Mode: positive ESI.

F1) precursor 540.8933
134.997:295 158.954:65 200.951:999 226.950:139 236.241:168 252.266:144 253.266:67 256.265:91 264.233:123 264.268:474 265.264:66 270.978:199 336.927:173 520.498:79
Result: Likely inorganic or metal-containing ion. This scan alone may not settle the call. tR 9.4 min.

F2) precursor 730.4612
146.982:126[C2H5NaO4P+] 184.073:98 525.410:57 547.395:999 548.398:313 549.402:69 671.388:596[C33H61NaO10P+ (C3H9N lost)] 672.394:237 673.393:44 730.463:198[C36H70NNaO10P+ (precursor)]
Result: Tentatively the lipid PC 28:1;O2 (C36H70NO10P, [M+Na]+). tR 7.4 min.

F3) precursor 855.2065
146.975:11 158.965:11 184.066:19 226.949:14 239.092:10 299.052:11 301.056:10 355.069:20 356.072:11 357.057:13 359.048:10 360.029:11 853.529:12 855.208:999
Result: Best ion formula, uncertain: C42H40NaO18+. This scan alone may not settle the call. tR 9.3 min.

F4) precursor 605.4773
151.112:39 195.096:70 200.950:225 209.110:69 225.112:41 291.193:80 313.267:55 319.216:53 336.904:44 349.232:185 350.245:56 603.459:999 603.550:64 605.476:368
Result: Best ion formula, uncertain: C35H66NaO6+. This scan alone may not settle the call. tR 8.9 min.

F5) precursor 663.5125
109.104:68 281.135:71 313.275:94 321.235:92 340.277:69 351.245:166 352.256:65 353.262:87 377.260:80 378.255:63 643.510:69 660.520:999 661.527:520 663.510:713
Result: Best ion formula, uncertain: C38H72NaO7+. This scan alone may not settle the call. Some main peaks are unassigned, so the spectrum may be mixed. tR 9.3 min.

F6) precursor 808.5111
146.981:686 184.073:856 605.547:214 625.445:999 626.444:389 627.457:413 627.532:373 628.472:131 628.531:132[C40H70NO4+] 749.437:633[C41H66O10P+ (C3H9N lost)] 750.439:264 751.452:304[C41H68O10P+ (C3H7N lost)] 751.524:312 808.508:161[C44H75NO10P+ (precursor)]
Result: Likely the lipid PC 36:6;O3 (C44H76NO11P, [M+H-H2O]+). tR 8.0 min.

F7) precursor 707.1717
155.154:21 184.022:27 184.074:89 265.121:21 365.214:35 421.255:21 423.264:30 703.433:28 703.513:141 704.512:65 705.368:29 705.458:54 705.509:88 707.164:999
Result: Likely siloxane background ion. This scan alone may not settle the call. tR 8.6 min.

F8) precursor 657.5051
275.128:11 319.223:218 320.198:16 320.226:43 321.239:28 339.290:40 340.287:12 375.248:72[C21H36NaO4+] 376.252:14 377.255:13 655.479:14 657.505:999[C39H70NaO6+ (precursor)]
Result: Best ion formula, uncertain: C39H70NaO6+. tR 9.3 min.

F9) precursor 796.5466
146.982:285[C2H5NaO4P+] 184.073:999 185.076:54 611.462:297 612.467:135 613.478:712 614.483:277 615.488:145 735.458:124 736.456:66 737.473:370[C39H71NaO9P+ (C3H9N lost)] 738.468:173[C38H70NNaO9P+ (C4H10 lost)] 739.494:69[C39H73NaO9P+ (C3H7N lost)] 796.546:272[C42H80NNaO9P+ (precursor)]
Result: Best ion formula, uncertain: C42H80NNaO9P+. tR 8.1 min.

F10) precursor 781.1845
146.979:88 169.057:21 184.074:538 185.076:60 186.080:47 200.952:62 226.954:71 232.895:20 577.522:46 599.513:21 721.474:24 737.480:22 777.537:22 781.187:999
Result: Likely siloxane background ion. This scan alone may not settle the call. tR 8.9 min.

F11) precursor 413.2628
135.118:98[C10H15+] 159.117:64[C12H15+] 171.009:110 175.112:77[C12H15O+] 184.060:84 189.013:226 189.133:73 190.015:78 229.160:82[C16H21O+] 301.089:131 301.138:667[C16H22NaO4+] 302.150:138 397.345:77 413.264:999[C24H38NaO4+ (precursor)]
Result: [M+Na]+ of C24H38O4; a weak lead is Diisooctyl phthalate, CC(C)CCCCCOC(=O)c1ccccc1C(=O)OCCCCCC(C)C or something close to it. Class: Benzene and substituted derivatives. tR 8.2 min.
Possible structures for C24H38O4 [M+Na]+ (probability): Dioctyl Phthalate, CCCCCCCCOC(=O)c1ccccc1C(=O)OCCCCCCCC: 30%; Diisooctyl phthalate, CC(C)CCCCCOC(=O)c1ccccc1C(=O)OCCCCCC(C)C: 18%; other: 52%

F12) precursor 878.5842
125.000:61 146.982:419[C2H5NaO4P+] 184.074:999 226.950:85 605.517:67 605.553:60 627.529:173 628.535:114 751.531:280 752.535:74 810.596:397 811.604:312 812.609:70 876.534:72
Result: Best ion formula, uncertain: C47H86NNaO10P+. This ion alone may not settle the call. tR 8.5 min.

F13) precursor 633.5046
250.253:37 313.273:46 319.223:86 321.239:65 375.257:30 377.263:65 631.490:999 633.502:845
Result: Best ion formula, uncertain: C37H70NaO6+. tR 9.2 min.

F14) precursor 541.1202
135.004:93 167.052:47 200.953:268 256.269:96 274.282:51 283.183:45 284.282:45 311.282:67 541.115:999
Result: Likely siloxane background ion. This scan alone may not settle the call. tR 9.3 min.

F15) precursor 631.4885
158.963:9 226.949:17 249.144:9 313.271:42[C19H37O3+] 319.222:278[C18H32NaO3+] 320.226:52 321.232:20 349.231:16[C19H34NaO4+] 375.249:110[C21H36NaO4+] 376.248:21 377.276:9 629.378:16 629.474:12 631.488:999[C37H68NaO6+ (precursor)]
Result: Best ion formula, uncertain: C37H68NaO6+. tR 9.3 min.

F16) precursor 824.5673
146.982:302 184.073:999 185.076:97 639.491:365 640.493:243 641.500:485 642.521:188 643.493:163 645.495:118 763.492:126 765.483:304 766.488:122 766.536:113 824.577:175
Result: Best ion formula, uncertain: C44H84NNaO9P+. This ion alone may not settle the call. tR 8.7 min.

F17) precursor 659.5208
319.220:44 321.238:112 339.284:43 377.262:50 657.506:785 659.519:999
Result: The ion is C39H72NaO6+. tR 9.3 min.

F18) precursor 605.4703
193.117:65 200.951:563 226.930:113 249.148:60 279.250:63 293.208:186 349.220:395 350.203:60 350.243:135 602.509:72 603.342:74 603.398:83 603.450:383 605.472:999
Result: Best ion formula, uncertain: C35H66NaO6+. This scan alone may not settle the call. tR 8.8 min.

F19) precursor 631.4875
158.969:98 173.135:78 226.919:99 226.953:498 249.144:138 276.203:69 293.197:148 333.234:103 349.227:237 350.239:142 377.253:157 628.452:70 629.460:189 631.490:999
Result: Best ion formula, uncertain: C39H67O6+. This scan alone may not settle the call. Some main peaks are unassigned, so the spectrum may be mixed. tR 8.9 min.

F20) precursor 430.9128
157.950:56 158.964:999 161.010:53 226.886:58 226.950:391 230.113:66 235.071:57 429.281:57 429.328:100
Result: Likely inorganic or metal-containing ion. This scan alone may not settle the call. tR 9.1 min.

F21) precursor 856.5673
184.073:834 671.490:172 673.500:999 674.500:387 675.515:719 676.520:210 795.471:135 796.485:83 797.496:683[C41H75NaO11P+ (C3H9N lost)] 798.495:292[C40H74NNaO11P+ (C4H10 lost)] 799.509:511[C41H77NaO11P+ (C3H7N lost)] 800.511:147 854.552:78 856.566:377[C44H84NNaO11P+ (precursor)]
Result: Tentatively the lipid PC 36:2;O3 (C44H84NO11P, [M+Na]+). tR 7.6 min.

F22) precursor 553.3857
184.057:40 198.948:40 216.919:67 263.201:43 313.177:999[C15H30NaO3S+] 314.114:40 314.181:200 315.182:84 441.215:44 497.284:56 550.631:112 551.348:49 551.622:42 553.392:261[C30H58NaO5S+ (precursor)]
Result: Best ion formula, uncertain: C30H58NaO5S+. tR 8.8 min.
Possible structures for C30H58O5S [M+Na]+ (probability): Didodecyl 3,3'-sulphinylbispropionate, CCCCCCCCCCCCOC(=O)CC[S+]([O-])CCC(=O)OCCCCCCCCCCCC: 37%; other: 63%

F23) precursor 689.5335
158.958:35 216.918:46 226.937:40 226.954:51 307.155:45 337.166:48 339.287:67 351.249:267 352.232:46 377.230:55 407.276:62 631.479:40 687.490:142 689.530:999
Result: The ion is C40H74NaO7+. This scan alone may not settle the call. tR 9.3 min.

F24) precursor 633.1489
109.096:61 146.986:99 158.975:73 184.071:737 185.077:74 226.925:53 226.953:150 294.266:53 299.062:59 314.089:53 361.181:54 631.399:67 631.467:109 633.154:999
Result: Likely siloxane background ion. This scan alone may not settle the call. tR 8.2 min.

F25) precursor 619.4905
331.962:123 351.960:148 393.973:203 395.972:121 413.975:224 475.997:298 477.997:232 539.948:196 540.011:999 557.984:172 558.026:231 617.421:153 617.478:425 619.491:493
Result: Best ion formula, uncertain: C38H67O6+. This scan alone may not settle the call. Some main peaks are unassigned, so the spectrum may be mixed. tR 9.0 min.

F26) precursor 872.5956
146.981:47 184.073:642 185.075:32 687.483:62[C40H73KO4P+] 689.531:999 690.532:411 691.537:108 811.477:58 813.525:805[C46H79KO7P+ (C3H9N lost)] 814.528:360 815.525:95 870.548:32 870.600:36 872.596:520[C49H88KNO7P+ (precursor)]
Result: Best ion formula, uncertain: C49H88KNO7P+. This ion alone may not settle the call. tR 7.6 min.

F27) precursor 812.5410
146.982:312[C2H5NaO4P+] 184.073:999 605.553:100 627.462:146 627.535:139 629.474:526 630.478:226 631.487:210 751.521:110[C41H77NaO8P+ (CH3NO2 lost)] 753.468:343[C39H71NaO10P+ (C3H9N lost)] 754.476:157 755.479:150[C39H73NaO10P+ (C3H7N lost)] 810.600:108 812.542:178[C42H80NNaO10P+ (precursor)]
Result: Best ion formula, uncertain: C42H80NNaO10P+. Class: Glycerophospholipids. tR 7.6 min.

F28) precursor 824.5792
146.980:245 184.073:999 185.079:65 638.479:62[C33H69NO8P+] 641.509:369 642.512:179 643.491:284 644.503:79 645.503:109 765.505:179[C43H74O9P+ (C3H9N lost)] 766.505:74[C42H73NO9P+ (C4H10 lost)] 767.477:186 769.498:112 824.584:142[C46H83NO9P+ (precursor)]
Result: Best ion formula, uncertain: C46H83NO9P+. This scan alone may not settle the call. tR 8.4 min.

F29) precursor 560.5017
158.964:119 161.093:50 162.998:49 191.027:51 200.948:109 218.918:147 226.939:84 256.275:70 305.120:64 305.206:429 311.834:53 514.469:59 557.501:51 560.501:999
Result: Best ion formula, uncertain: C36H66NO3+. This scan alone may not settle the call. tR 9.4 min.

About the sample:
Source given for the study: animalia
Acquired on: maXis
Preparation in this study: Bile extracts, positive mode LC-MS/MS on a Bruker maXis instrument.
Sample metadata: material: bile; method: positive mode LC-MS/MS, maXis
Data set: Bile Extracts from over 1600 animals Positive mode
